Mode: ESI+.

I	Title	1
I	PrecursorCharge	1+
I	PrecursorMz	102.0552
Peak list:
55.055|21
56.050|10 = C3H6N+ (loss of CH2O2)
56.058|3
56.966|3
57.034|14 = C3H5O+ (loss of CH3NO)
57.071|14
58.066|10 = C3H8N+ (loss of CO2)
59.050|11 = C3H7O+ (loss of HNCO)
60.045|49 = C2H6NO+ (loss of C2H2O)
61.011|2
72.081|2
74.024|5 = C2H4NO2+ (loss of C2H4)
74.061|22 = C3H8NO+ (loss of CO)
74.097|16
83.050|6
84.045|12 = C4H6NO+ (loss of H2O)
84.960|4
85.029|100 = C4H5O2+ (loss of NH3)
86.032|3
99.006|2
102.055|23 = C4H8NO2+ precursor
END
C4H8NO2+; most likely C4H7NO2 as [M+H]+. No structure assigned. tR 3.4 min.
Structure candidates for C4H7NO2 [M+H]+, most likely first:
Acetoacetamide, CC(=O)CC(N)=O: 39%
none of these: 61%

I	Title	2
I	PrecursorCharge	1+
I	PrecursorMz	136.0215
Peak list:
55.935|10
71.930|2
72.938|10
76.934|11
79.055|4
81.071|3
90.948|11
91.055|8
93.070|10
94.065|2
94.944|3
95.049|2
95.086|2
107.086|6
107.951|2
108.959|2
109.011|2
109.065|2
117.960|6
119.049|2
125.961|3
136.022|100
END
Likely inorganic or metal-containing ion. tR 3.0 min.

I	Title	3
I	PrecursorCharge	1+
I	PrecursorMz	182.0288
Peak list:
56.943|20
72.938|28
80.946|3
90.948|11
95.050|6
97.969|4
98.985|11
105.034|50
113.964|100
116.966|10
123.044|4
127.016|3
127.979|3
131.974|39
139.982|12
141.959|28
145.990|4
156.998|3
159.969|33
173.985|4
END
Likely inorganic or metal-containing ion. tR 2.8 min.

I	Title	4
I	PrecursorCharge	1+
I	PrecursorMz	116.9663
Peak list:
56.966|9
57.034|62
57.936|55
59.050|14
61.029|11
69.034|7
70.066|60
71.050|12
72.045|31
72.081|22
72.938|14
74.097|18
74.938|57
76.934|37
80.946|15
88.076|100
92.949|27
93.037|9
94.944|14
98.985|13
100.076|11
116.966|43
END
Precursor loses 2 H2O to 80.946. tR 0.5 min.

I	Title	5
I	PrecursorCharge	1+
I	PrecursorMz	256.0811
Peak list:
54.002|2
57.034|4 = C3H5O+ (loss of C8H9NO5)
57.071|6 = C4H9+ (loss of C7H5NO6)
73.029|13 = C3H5O2+ (loss of C8H9NO4)
88.076|3
115.982|3
124.040|100 = C6H6NO2+ (loss of C5H8O4)
198.177|4
END
Likely ribosylnicotinic acid, O=C([O-])c1ccc[n+](C2OC(CO)C(O)C2O)c1 (C11H14NO6, [M]+). Class: Organooxygen compounds. tR 1.0 min.
Structure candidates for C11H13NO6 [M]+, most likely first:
ribosylnicotinic acid, O=C([O-])c1ccc[n+](C2OC(CO)C(O)C2O)c1: 81%
none of these: 19%

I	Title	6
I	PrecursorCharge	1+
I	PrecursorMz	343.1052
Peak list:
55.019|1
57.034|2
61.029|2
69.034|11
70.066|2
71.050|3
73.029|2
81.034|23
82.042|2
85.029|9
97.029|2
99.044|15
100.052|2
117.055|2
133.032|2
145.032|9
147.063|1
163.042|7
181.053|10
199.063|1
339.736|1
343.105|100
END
Precursor loses C6H10O5 to 181.053, C6H12O6 to 163.042. Fragments with one fitting formula: 117.055 C5H9O3+, 99.044 C5H7O2+, 97.029 C5H5O2+, 85.029 C4H5O2+, 81.034 C5H5O+, 73.029 C3H5O2+, 71.050 C4H7O+, 70.066 C4H8N+. tR 1.9 min.

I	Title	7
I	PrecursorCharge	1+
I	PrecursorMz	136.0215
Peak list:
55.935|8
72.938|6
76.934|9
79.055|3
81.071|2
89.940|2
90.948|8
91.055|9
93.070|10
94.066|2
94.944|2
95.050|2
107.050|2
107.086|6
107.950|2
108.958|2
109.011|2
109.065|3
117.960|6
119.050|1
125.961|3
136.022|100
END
Likely inorganic or metal-containing ion. tR 2.6 min.

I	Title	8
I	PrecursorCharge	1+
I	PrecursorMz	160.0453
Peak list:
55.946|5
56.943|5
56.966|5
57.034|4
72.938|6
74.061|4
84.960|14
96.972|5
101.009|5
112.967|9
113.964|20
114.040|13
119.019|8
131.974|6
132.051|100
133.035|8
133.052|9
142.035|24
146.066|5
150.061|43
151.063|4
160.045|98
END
Precursor loses H2O to 142.035, CO to 132.051, CH2O2 to 114.040. tR 0.6 min.

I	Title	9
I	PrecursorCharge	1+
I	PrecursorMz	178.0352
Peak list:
55.055|20 = C4H7+ (loss of C2H5NOS2)
55.935|23
71.991|27 = C2H2NS+ (loss of C4H10OS)
72.938|14
88.969|7
90.948|9
107.951|5
113.964|14
114.037|100 = C5H8NS+ (loss of CH4OS)
115.042|5
119.053|13 = C5H11OS+ (loss of CHNS)
125.961|6
128.951|32
131.974|10
135.945|13
141.959|6
146.961|22
153.956|9
155.975|13
158.961|5
159.969|6
178.036|5 = C6H12NOS2+ precursor
END
Likely sulforaphane, C[S+]([O-])CCCCN=C=S (C6H11NOS2, [M+H]+). tR 0.1 min.
Structure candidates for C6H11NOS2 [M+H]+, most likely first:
sulforaphane, C[S+]([O-])CCCCN=C=S: 75%
none of these: 25%

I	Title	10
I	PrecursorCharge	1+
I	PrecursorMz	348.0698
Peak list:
97.029|5 = C5H5O2+
136.062|100 = C5H6N5+
250.880|4
268.891|15
348.070|24 = C10H15N5O7P+ precursor
END
Tentatively adenosine 5'-monophosphate, Nc1ncnc2c1ncn2C1OC(COP(=O)(O)O)C(O)C1O (C10H14N5O7P, [M+H]+). tR 1.2 min.
Structure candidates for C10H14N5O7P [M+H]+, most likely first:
adenosine 5'-monophosphate, Nc1ncnc2c1ncn2C1OC(COP(=O)(O)O)C(O)C1O: 62%
7-(5-O-phosphono-ribofuranosyl)-7H-purin-2-amine, N=c1nc2ncn(C3OC(COP(=O)(O)O)C(O)C3O)c2c[nH]1: 5%
Alpha-adenosine monophosphate, Nc1ncnc2ncn(C3OC(COP(=O)(O)O)C(O)C3O)c12: 4%
2'-Adenylic acid, Nc1ncnc2c1ncn2C1OC(CO)C(O)C1OP(=O)(O)O: 3%
none of these: 26%

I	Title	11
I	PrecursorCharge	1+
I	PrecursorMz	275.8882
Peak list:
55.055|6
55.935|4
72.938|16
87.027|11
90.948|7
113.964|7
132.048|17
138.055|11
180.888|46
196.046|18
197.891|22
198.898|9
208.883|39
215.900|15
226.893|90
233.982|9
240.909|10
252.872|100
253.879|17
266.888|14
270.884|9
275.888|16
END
Likely inorganic or metal-containing ion. tR 3.8 min.

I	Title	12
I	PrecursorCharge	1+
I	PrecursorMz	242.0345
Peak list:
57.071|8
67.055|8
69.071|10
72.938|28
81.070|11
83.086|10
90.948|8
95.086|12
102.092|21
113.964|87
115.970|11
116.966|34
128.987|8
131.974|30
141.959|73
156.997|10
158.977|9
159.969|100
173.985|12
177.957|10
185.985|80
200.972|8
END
Likely inorganic or metal-containing ion. tR 2.3 min.

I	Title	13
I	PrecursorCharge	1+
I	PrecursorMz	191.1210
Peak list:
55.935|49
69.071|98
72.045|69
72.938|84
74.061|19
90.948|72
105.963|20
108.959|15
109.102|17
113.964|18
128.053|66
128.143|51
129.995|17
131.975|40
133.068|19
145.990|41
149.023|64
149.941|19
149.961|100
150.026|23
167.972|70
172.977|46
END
Fragments with one fitting formula: 128.143 C8H18N+, 74.061 C3H8NO+. tR 2.8 min.

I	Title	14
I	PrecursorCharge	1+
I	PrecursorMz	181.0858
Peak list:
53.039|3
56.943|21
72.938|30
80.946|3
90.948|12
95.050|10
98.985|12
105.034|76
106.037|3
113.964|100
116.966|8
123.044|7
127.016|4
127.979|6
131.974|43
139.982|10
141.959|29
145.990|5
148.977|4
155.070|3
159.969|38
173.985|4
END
Ion formula probably C10H13O3+. This spectrum alone may not be enough to confirm it. Some main peaks are unassigned, so the spectrum may be mixed. tR 1.8 min.

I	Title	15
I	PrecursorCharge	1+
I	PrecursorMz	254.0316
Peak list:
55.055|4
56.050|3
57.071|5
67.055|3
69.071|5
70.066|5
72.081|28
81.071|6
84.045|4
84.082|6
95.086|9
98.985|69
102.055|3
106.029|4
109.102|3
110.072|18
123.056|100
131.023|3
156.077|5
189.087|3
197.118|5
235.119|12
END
Fragments with one fitting formula: 123.056 C6H7N2O+, 110.072 C5H8N3+. Commonly read as 110.072 (histidine immonium), though other structures fit. tR 0.8 min.

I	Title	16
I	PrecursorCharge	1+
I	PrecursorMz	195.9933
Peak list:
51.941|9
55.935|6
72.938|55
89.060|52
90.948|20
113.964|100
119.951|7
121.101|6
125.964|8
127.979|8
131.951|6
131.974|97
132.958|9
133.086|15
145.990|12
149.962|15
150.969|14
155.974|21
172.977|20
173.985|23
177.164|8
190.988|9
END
Likely inorganic or metal-containing ion. tR 0.1 min.

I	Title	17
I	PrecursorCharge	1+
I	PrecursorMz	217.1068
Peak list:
55.055|21 = C4H7+ (loss of C6H10O5)
69.071|2
83.050|33 = C5H7O+ (loss of C5H10O4)
87.044|5 = C4H7O2+ (loss of C6H10O3)
89.024|4 = C3H5O3+ (loss of C7H12O2)
89.060|14 = C4H9O2+ (loss of C6H8O3)
101.060|18 = C5H9O2+ (loss of C5H8O3)
111.044|53 = C6H7O2+ (loss of C4H10O3)
113.060|5 = C6H9O2+ (loss of C4H8O3)
127.076|5 = C7H11O2+ (loss of C3H6O3)
129.055|15 = C6H9O3+ (loss of C4H8O2)
129.069|8
130.050|4
155.070|84 = C8H11O3+ (loss of C2H6O2)
156.074|7
173.081|76 = C8H13O4+ (loss of C2H4O)
174.084|2
176.972|4
194.942|2
194.983|2
199.096|11 = C10H15O4+ (loss of H2O)
217.107|100 = C10H17O5+ precursor
END
Tentatively Lactone G (AA-DEG), O=C1CCCCC(=O)OCCOCCO1 (C10H16O5, [M+H]+). tR 3.1 min.
Structure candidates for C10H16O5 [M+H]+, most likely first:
Lactone G (AA-DEG), O=C1CCCCC(=O)OCCOCCO1: 61%
none of these: 39%

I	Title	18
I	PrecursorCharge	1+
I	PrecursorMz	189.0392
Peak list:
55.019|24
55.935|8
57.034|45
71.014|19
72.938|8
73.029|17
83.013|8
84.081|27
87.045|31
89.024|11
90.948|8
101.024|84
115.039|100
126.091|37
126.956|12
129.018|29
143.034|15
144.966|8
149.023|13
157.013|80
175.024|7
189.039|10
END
Precursor loses CH4O to 157.013, CH2O2 to 143.034, C2H4O2 to 129.018, C2H2O3 to 115.039. Fragments with one fitting formula: 129.018 C5H5O4+, 115.039 C5H7O3+, 101.024 C4H5O3+, 89.024 C3H5O3+, 87.045 C4H7O2+, 83.013 C4H3O2+. tR 1.0 min.

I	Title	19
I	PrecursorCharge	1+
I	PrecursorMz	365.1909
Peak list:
59.050|3
70.066|27 = C4H8N+
112.076|24 = C6H10NO+
116.071|8 = C5H10NO2+
140.071|4
158.081|100 = C7H12NO3+
320.138|2
365.192|8 = C15H29N2O8+ precursor
END
Ion formula probably C15H29N2O8+. Class: Carboxylic acids and derivatives. tR 3.8 min.

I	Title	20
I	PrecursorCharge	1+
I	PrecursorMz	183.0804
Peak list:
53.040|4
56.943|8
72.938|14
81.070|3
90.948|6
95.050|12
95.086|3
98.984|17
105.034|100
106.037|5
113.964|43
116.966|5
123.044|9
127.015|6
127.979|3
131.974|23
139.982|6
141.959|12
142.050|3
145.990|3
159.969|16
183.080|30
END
Ion formula probably C13H11O+. This spectrum alone may not be enough to confirm it. tR 1.5 min.

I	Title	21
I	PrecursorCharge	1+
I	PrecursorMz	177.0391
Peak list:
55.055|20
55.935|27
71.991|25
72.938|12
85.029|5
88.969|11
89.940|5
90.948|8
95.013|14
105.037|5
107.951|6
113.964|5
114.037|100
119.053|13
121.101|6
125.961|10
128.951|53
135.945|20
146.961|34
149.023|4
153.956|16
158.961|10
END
Ion formula probably C6H9O6+. Some main peaks are unassigned, so the spectrum may be mixed. tR 1.3 min.

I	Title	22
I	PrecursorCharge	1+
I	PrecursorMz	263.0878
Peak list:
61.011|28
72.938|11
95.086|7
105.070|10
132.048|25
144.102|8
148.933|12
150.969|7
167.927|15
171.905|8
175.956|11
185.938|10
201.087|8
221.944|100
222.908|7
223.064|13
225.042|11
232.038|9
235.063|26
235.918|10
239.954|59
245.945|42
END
Fragments with one fitting formula: 105.070 C8H9+, 95.086 C7H11+. tR 1.5 min.

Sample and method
Run type: pooled QC
Title: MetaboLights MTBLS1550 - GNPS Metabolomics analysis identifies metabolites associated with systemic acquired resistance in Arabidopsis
